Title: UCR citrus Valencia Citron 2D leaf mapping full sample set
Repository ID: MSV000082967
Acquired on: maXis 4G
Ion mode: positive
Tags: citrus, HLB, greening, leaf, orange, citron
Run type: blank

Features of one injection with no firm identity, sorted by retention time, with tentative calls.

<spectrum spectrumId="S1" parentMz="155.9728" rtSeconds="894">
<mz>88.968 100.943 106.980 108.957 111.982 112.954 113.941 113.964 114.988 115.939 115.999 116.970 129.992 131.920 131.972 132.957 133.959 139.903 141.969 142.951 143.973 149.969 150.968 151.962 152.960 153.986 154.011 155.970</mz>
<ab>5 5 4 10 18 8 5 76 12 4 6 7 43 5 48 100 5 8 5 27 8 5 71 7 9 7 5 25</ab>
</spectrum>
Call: Likely inorganic or metal-containing ion. (p = 0.80)

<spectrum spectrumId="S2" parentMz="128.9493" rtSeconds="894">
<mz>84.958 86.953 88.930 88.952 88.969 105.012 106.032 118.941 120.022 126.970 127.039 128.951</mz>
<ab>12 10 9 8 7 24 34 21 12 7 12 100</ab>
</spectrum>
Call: Tentative composition C2H3Cl2O2+. This scan alone may not settle the call.

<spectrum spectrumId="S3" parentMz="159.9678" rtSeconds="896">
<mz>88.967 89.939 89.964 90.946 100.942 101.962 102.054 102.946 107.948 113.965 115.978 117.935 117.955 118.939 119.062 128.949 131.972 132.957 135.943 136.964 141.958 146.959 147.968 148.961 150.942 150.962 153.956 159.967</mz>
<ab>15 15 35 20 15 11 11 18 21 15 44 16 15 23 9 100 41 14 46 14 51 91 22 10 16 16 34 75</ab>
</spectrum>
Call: Likely inorganic or metal-containing ion. This scan alone may not settle the call. (p = 0.77)

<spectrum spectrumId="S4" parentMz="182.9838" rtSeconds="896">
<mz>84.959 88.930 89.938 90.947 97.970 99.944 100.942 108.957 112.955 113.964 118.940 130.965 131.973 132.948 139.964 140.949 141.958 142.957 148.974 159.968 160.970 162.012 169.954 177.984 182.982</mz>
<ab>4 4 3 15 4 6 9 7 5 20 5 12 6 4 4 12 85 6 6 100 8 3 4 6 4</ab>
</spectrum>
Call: Likely inorganic or metal-containing ion. (p = 0.80)
